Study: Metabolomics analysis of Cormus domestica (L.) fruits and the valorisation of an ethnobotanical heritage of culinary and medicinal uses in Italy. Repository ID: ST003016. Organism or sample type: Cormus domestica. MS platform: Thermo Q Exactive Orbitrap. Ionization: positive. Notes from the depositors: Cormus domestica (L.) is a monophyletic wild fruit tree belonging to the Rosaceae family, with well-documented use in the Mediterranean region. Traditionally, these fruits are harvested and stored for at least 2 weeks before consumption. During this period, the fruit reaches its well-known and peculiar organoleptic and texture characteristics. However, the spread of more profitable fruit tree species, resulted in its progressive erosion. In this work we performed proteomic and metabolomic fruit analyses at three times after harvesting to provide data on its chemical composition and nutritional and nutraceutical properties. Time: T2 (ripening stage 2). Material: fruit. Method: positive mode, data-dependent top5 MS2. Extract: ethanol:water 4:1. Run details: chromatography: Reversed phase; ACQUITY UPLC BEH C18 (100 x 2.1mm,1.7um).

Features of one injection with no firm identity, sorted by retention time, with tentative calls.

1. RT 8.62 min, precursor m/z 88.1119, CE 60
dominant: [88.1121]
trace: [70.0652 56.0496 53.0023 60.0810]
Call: Ion formula C5H14N+; adduct and structure open.

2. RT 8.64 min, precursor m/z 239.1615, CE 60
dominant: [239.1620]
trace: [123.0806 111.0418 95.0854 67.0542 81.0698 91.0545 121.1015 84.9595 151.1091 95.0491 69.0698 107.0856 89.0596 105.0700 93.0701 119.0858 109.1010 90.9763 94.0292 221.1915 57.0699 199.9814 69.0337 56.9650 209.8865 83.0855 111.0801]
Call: Ion C12H24NaO3+, likely [M+Na]+ of C12H24O3; structure open. Estimated probability 0.77.
Peaks:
57.0699 C4H9+
67.0542 C5H7+
69.0337 C4H5O+
69.0698 C5H9+
81.0698 C6H9+
83.0855 C6H11+
91.0545 C7H7+
93.0701 C7H9+
95.0491 C6H7O+
95.0854 C7H11+
105.0700 C8H9+
107.0856 C8H11+
109.1010 C8H13+
111.0418 C4H8NaO2+
111.0801 C7H11O+
119.0858 C9H11+
121.1015 C9H13+
123.0806 C8H11O+
151.1091 C8H16NaO+ (loss of C4H8O2)
239.1620 precursor

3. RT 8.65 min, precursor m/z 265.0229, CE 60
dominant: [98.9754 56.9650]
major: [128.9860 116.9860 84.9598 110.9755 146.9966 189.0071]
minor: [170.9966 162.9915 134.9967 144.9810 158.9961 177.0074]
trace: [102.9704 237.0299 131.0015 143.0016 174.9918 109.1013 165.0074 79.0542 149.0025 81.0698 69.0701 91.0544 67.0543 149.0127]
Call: Likely calcium adduct ion: CaC7H13O8+. Estimated probability 0.84.

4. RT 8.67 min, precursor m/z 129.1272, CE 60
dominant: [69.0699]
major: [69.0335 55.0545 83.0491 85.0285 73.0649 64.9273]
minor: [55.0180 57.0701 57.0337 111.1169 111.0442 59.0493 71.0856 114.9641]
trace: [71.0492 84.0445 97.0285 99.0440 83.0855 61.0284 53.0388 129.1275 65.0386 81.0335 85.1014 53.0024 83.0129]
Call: Ion C8H17O+, likely [M+H]+ of C8H16O; structure open. Estimated probability 0.87. The spectrum may be mixed.
Peaks:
53.0388 C4H5+ (loss of C4H12O)
55.0545 C4H7+ (loss of C4H10O)
57.0337 C3H5O+ (loss of C5H12)
57.0701 C4H9+ (loss of C4H8O)
59.0493 C3H7O+ (loss of C5H10)
69.0699 C5H9+ (loss of C3H8O)
71.0492 C4H7O+ (loss of C4H10)
71.0856 C5H11+ (loss of C3H6O)
73.0649 C4H9O+ (loss of C4H8)
83.0855 C6H11+ (loss of C2H6O)
111.1169 C8H15+ (loss of H2O)
129.1275 precursor

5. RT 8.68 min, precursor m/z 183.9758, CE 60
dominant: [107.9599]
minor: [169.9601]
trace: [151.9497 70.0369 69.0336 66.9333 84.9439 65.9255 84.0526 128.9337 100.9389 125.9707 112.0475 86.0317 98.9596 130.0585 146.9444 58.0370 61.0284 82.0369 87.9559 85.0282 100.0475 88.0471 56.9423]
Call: Reads as inorganic or metal-containing ion. Estimated probability 0.80.

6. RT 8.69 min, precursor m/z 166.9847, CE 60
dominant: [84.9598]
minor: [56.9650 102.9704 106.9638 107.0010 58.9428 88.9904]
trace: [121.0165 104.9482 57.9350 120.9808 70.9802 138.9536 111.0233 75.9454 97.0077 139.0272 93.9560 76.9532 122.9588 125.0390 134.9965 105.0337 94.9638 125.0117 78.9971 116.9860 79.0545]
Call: Reads as inorganic or metal-containing ion. Estimated probability 0.80. The spectrum may be mixed.

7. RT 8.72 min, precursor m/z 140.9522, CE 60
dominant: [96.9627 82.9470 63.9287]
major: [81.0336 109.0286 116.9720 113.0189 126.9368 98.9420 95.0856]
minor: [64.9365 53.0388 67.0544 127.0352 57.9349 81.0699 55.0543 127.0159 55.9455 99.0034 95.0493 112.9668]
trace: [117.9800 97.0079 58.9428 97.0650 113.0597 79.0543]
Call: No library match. No formula scored well. Precursor loses C2H2O to 98.9420, CO2 to 96.9627.

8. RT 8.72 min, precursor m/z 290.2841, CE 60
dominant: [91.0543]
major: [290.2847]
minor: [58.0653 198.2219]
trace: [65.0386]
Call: Likely benzyl-dimethyl-undecylazanium, CCCCCCCCCCC[N+](C)(C)Cc1ccccc1 or a close isomer (C20H36N, [M]+). Estimated probability 0.75.
Structure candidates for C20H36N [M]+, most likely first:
benzyl-dimethyl-undecylazanium, CCCCCCCCCCC[N+](C)(C)Cc1ccccc1 (0.75)
none of these (0.25)
Peaks:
58.0653 C3H8N+
65.0386 C5H5+
91.0543 C7H7+
198.2219 C13H28N+ (loss of C7H8)
290.2847 precursor

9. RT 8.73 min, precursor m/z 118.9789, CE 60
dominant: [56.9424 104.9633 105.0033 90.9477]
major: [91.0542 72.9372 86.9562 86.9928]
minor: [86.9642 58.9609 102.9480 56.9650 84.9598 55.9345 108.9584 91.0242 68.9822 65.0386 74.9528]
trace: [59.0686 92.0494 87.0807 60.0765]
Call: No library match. No formula scored well. Precursor loses C2H4 to 90.9477, C2H6O to 72.9372.

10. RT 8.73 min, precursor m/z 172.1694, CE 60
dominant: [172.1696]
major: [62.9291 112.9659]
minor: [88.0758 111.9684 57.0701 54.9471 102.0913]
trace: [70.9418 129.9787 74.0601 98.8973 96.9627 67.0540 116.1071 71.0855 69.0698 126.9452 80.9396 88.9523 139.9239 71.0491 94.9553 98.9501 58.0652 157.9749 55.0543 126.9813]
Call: Ion C10H22NO+, likely [M+H]+ of C10H21NO; structure open.

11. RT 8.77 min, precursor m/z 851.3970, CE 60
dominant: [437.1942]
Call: Tentatively Dimethyldibenzylidene sorbitol, Cc1ccc(C2OC3COC(c4ccc(C)c(C)c4)OC3C(C(O)CO)O2)cc1C or a related isomer (C24H30O6, [2M+Na]+). This ion alone may not settle the call. Estimated probability 0.66.
Peaks:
437.1942 C24H30NaO6+

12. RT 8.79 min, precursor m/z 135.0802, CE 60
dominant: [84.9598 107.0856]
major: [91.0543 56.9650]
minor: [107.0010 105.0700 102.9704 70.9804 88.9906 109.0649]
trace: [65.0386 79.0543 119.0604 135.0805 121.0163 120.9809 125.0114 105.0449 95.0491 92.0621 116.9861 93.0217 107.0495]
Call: Ion formula C9H11O+; adduct and structure open. Possibly formed in the source. Some main peaks are unassigned, so the spectrum may be mixed. The spectrum may be mixed.

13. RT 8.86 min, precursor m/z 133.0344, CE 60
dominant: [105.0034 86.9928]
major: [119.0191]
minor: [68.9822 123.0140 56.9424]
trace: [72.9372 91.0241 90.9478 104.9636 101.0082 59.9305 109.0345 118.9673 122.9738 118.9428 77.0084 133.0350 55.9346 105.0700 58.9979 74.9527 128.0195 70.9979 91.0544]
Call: Likely magnesium adduct ion: MgC3H9O4+. Estimated probability 0.97.

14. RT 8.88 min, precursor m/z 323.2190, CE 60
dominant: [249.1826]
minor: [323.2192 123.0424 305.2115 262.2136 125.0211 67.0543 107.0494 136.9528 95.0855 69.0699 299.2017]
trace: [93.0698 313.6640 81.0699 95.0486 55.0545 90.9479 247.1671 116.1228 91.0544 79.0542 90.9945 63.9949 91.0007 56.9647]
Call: Best ion formula, uncertain: C17H32NaO4+. The call may need more than this one scan. Estimated probability 0.79.
Peaks:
55.0545 C4H7+
67.0543 C5H7+
69.0699 C5H9+
79.0542 C6H7+
81.0699 C6H9+
91.0544 C7H7+
93.0698 C7H9+
95.0486 C6H7O+
95.0855 C7H11+
107.0494 C7H7O+
123.0424 C5H8NaO2+
125.0211 C4H6NaO3+
247.1671 C14H24NaO2+ (loss of C3H8O2)
249.1826 C14H26NaO2+ (loss of C3H6O2)
323.2192 precursor

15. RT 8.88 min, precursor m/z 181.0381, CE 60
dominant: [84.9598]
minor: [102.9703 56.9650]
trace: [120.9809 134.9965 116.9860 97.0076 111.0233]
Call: Reads as inorganic or metal-containing ion. Estimated probability 0.80.

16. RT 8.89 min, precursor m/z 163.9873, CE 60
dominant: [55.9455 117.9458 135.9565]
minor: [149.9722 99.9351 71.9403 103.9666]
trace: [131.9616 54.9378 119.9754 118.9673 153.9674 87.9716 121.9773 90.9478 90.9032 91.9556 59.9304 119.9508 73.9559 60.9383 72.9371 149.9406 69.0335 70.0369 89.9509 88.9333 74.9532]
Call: Reads as inorganic or metal-containing ion. Estimated probability 0.80.

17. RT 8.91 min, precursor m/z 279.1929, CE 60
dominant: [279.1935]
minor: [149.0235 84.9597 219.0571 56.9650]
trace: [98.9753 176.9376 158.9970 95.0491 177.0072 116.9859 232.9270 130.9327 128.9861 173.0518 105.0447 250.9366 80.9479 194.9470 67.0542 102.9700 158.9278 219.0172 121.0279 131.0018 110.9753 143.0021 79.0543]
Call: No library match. No formula scored well. Fragments with one fitting formula: 79.0543 C6H7+, 67.0542 C5H7+.

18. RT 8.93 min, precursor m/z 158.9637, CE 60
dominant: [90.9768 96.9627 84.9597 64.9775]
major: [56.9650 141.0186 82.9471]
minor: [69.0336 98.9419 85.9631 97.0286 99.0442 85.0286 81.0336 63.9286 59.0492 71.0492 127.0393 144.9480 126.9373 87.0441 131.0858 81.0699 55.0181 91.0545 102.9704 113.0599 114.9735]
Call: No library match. No formula scored well. Precursor loses CH4O to 126.9373, CO2 to 114.9735, C2H4O2 to 98.9419.

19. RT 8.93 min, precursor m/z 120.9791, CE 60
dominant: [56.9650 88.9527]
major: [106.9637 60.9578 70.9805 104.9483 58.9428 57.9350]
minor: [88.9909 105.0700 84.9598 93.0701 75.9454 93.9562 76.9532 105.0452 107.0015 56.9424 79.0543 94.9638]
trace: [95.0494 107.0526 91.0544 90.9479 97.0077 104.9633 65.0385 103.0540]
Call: Reads as inorganic or metal-containing ion. Estimated probability 0.80. The spectrum may be mixed.
